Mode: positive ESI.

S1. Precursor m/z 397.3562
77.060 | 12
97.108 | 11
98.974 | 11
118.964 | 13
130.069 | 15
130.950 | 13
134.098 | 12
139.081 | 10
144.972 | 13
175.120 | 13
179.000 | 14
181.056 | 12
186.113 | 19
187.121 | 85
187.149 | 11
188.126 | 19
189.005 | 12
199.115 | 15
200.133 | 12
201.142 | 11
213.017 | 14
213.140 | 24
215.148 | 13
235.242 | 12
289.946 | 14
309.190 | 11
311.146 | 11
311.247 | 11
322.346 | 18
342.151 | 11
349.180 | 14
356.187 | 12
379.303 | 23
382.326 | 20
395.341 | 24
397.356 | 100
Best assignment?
Ranked ion formulas (unconfirmed): C27H45N2+ 0.14. Fragments with one fitting formula: 77.060 C3H9O2+. Retention 929 s.

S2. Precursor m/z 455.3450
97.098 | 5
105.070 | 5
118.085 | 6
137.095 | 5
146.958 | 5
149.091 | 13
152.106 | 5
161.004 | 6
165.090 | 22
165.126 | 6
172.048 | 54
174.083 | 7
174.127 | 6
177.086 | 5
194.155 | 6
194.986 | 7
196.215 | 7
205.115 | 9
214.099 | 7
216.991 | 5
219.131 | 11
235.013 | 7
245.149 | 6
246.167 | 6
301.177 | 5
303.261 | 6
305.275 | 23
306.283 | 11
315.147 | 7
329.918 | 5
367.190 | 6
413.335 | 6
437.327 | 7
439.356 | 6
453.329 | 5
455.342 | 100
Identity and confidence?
Precursor loses C2H2O to 413.335. Fragments with one fitting formula: 118.085 C5H12NO2+. Retention 765 s.

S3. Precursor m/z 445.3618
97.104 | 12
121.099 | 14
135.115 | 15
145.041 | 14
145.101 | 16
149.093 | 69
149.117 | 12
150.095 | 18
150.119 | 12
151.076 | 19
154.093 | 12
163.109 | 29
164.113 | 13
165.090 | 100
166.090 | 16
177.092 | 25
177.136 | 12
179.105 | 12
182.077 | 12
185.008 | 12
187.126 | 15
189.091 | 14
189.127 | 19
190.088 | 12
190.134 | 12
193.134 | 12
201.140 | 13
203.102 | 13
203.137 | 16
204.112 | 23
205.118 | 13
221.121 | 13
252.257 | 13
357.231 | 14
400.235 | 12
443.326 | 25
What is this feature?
Tentative composition C29H49O3+. This scan alone may not settle the call. Much of the strong signal is not assigned to this ion. Retention 732 s.

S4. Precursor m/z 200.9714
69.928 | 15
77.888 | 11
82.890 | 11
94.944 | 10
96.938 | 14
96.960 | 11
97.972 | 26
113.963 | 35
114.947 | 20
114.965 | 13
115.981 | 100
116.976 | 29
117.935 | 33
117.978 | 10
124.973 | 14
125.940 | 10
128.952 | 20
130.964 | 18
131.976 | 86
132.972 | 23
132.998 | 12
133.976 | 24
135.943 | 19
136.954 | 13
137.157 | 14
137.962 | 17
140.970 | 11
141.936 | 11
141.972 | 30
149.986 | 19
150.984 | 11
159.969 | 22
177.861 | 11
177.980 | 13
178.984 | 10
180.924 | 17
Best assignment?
Precursor loses CH2O2 + H2O to 136.954, C2H5NO2 to 125.940. Retention 1003 s.

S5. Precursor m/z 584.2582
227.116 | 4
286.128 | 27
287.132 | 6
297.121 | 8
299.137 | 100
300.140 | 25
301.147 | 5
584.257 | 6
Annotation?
Ranked ion formulas (unconfirmed): C24H42NO15+ 0.09. Retention 792 s.

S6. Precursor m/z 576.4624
105.001 | 100 "C3H5O2S+"
106.001 | 10
110.107 | 10
115.020 | 12 "C5H7OS+"
116.065 | 11
123.010 | 31 "C3H7O3S+"
146.099 | 12
147.127 | 11
155.109 | 11
160.009 | 11
160.073 | 14
160.102 | 12
177.024 | 16
179.045 | 11
218.135 | 12
227.189 | 11
241.212 | 10
273.186 | 12
287.166 | 13
291.192 | 16
291.227 | 12
293.210 | 17 "C18H29O3+"
299.682 | 11
300.233 | 11
339.157 | 11
343.221 | 11
345.204 | 43
346.208 | 14
347.092 | 10
347.209 | 11
359.201 | 11
407.058 | 13
461.358 | 12
529.448 | 10
531.407 | 28 "C30H59O5S+ loss of C2H7N"
573.474 | 12
What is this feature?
Likely formula C32H62O5S ([M+NH4]+, ion C32H66NO5S+). Class: Carboxylic acids and derivatives. This scan alone may not settle the call. Confidence 0.89. Retention 863 s.

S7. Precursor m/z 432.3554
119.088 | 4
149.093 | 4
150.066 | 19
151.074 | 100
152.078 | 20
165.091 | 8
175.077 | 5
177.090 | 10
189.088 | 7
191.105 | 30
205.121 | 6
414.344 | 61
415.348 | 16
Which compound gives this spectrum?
Ranked ion formulas (unconfirmed): C26H46N3O2+ 0.33. Precursor loses H2O to 414.344. Retention 766 s.

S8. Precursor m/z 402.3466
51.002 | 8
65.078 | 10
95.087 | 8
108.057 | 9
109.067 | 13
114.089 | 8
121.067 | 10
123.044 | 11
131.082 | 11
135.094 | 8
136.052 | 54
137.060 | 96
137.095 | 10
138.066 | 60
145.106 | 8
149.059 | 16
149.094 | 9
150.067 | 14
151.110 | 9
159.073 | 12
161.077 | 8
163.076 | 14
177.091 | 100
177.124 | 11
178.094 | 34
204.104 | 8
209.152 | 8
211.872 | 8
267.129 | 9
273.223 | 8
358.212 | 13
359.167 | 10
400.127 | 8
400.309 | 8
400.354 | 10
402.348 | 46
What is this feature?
Ranked ion formulas (unconfirmed): C25H44N3O+ 0.22. Fragments with one fitting formula: 95.087 C7H11+. Retention 860 s.

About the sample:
Species: Homo sapiens
Instrument: maXis
Study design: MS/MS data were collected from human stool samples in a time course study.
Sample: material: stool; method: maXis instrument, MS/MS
Project: Human Stool Study from Human Stool
Keywords: Human, Time Course, Stool
